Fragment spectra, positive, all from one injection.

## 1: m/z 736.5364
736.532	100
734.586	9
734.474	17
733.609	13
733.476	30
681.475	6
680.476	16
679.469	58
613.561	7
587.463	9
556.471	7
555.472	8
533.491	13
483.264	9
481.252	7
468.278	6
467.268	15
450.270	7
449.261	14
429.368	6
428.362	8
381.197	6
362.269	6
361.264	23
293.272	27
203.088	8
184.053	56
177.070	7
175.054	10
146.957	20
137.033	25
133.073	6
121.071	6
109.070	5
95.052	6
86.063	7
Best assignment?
Best ion formula, uncertain: C40H75NNaO9+. This ion alone may not settle the call. Observed at 9.1 min.

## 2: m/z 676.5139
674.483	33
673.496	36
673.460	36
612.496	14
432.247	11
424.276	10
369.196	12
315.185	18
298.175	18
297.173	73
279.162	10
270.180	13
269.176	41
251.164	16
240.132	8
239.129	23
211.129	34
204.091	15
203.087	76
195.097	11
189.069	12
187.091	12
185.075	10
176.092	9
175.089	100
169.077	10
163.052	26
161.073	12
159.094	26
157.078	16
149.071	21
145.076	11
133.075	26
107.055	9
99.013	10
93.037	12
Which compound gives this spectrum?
Mass differences fit CH2O2 + H2O to 612.496. Fragments with one fitting formula: 145.076 C9H9N2+. Observed at 9.5 min.

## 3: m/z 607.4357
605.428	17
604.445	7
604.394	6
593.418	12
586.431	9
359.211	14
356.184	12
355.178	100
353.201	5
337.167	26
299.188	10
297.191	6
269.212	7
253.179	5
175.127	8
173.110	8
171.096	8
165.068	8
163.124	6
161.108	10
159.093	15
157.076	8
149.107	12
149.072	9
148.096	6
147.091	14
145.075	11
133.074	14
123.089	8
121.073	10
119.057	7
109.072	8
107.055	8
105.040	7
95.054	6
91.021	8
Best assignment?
Fragments with one fitting formula: 157.076 C10H9N2+, 149.107 C9H13N2+. Observed at 8.6 min.

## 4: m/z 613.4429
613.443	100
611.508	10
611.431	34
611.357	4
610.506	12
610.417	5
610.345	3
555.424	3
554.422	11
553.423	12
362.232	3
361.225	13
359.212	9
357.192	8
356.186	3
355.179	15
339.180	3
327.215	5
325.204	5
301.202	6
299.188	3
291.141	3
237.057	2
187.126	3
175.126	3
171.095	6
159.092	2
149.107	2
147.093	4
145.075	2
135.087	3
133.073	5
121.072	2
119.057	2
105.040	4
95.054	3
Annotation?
Fragments with one fitting formula: 149.107 C9H13N2+. Observed at 8.6 min.

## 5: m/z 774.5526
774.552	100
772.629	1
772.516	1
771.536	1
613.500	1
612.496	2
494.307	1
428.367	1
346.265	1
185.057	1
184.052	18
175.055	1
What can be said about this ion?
Probably HexCer 37:4;O3, C43H77NO9, as [M+Na]+. A better scan would help confirm this. Observed at 9.4 min.
Annotated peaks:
  774.552 precursor
  612.496 C37H67NNaO4+
  184.052 C12H8O2+•

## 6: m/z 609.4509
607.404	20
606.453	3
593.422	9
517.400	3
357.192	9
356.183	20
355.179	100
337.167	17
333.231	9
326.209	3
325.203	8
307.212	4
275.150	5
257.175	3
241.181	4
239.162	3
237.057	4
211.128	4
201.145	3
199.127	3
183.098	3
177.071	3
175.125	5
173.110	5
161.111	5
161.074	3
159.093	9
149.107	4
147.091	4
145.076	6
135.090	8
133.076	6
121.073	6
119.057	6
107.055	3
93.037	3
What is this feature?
Fragments with one fitting formula: 145.076 C9H9N2+, 133.076 C8H9N2+. Observed at 8.7 min.

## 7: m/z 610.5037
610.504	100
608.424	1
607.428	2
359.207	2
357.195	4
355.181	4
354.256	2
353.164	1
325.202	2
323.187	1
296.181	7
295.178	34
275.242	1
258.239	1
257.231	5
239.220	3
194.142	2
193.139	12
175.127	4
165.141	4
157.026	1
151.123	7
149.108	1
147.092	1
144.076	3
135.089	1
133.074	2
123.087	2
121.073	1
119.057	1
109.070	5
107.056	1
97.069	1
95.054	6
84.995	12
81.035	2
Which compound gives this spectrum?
Fragments with one fitting formula: 151.123 C9H15N2+, 144.076 C5H10N3O2+. Observed at 9.0 min.

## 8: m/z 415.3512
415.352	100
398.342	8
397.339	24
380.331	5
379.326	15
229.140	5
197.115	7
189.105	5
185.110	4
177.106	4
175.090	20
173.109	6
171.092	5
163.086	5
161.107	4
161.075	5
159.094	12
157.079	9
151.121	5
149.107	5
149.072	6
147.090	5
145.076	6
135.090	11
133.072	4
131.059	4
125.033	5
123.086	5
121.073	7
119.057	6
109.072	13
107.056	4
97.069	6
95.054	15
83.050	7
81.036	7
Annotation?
Mass differences fit H2O to 397.339. Fragments with one fitting formula: 161.107 C10H13N2+, 149.107 C9H13N2+, 145.076 C9H9N2+. Observed at 8.6 min.

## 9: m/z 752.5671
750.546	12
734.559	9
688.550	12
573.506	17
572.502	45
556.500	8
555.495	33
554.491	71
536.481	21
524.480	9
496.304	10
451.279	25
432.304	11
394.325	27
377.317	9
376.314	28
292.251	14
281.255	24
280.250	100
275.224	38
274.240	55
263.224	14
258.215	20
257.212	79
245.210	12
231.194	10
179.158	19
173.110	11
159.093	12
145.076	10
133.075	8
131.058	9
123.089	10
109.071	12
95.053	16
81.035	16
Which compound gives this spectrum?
Best ion formula, uncertain: C43H78NO9+. This ion alone may not settle the call. Observed at 9.3 min.

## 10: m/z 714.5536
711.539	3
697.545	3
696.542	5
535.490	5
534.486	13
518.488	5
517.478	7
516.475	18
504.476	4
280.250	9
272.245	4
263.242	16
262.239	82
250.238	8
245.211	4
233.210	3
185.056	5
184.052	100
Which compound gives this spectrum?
Probably HexCer 34:2;O3, C40H75NO9, as [M+H]+. Observed at 9.0 min.
Annotated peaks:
  696.542 C40H74NO8+
  534.486 C34H64NO3+
  184.052 C12H8O2+•

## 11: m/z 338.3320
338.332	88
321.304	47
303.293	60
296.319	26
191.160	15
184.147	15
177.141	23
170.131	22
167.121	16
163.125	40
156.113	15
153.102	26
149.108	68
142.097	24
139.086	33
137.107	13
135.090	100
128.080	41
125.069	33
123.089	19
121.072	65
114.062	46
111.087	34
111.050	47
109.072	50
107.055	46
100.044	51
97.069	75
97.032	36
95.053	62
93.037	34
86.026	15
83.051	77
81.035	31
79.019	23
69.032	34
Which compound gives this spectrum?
Mass differences fit NH3 to 321.304. Fragments with one fitting formula: 137.107 C8H13N2+. Observed at 8.7 min.

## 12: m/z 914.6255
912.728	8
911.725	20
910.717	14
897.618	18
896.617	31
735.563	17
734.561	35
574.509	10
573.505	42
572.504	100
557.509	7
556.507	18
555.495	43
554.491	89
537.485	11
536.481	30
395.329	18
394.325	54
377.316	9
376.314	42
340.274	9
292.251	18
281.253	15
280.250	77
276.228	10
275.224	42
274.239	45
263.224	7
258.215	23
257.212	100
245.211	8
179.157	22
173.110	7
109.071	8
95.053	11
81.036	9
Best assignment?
Mass differences fit C6H12O6 to 734.561. Observed at 8.7 min.

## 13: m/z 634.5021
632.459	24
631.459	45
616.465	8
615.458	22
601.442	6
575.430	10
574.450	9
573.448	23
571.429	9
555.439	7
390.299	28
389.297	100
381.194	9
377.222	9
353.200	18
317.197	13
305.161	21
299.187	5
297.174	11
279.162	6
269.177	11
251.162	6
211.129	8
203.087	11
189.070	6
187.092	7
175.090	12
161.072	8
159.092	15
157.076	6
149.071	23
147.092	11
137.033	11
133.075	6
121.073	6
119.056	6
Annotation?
Fragments with one fitting formula: 157.076 C10H9N2+. Observed at 9.3 min.

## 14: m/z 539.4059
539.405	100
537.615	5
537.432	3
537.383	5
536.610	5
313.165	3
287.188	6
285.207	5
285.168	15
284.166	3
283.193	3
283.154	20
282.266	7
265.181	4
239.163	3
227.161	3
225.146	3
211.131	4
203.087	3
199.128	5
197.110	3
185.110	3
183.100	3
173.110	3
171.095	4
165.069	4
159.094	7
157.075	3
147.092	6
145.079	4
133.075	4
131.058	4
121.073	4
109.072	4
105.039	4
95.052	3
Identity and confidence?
Not annotated. Observed at 9.7 min.

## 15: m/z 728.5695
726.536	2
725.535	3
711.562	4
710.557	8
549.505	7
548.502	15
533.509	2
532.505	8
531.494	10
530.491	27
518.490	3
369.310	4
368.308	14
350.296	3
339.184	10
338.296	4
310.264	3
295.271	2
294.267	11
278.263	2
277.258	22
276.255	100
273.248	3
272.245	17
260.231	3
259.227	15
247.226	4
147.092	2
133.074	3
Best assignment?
Best ion formula, uncertain: C41H78NO9+. A better scan would help confirm this. Observed at 9.2 min.

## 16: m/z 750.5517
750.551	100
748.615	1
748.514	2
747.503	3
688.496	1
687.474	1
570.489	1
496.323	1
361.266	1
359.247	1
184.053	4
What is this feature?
Best ion formula, uncertain: C41H77NNaO9+. This ion alone may not settle the call. Observed at 9.3 min.

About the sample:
Source: Sarcophyton glaucum
Instrument: maXis
Preparation in this study: Dried coral extracted with dichloromethane-methanol (1:1); reverse phase C18 LC, ESI positive, maXis QTOF; technical replicates and duplicate injections; internal standard added.
This injection: extract: dichloromethane-methanol (1:1); material: soft coral crude extract; strain: S. glaucum clade F; setting: Short Drop-Off; method: C18 reverse phase, ESI positive, maXis; latitude and longitude as deposited: 7.27 N, 134.53 E
Study: Sarcophyton coral samples from Palau
